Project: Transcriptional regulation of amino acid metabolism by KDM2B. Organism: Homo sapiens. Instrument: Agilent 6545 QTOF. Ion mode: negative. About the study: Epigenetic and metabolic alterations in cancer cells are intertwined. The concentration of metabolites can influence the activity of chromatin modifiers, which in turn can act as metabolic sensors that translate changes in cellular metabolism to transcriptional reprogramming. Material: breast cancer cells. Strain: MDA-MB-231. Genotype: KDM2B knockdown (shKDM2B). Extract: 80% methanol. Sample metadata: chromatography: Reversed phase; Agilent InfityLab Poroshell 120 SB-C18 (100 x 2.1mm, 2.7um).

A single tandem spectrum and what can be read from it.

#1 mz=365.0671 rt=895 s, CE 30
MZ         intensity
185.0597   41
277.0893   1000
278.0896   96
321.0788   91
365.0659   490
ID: Tentative composition C20H13O7-.
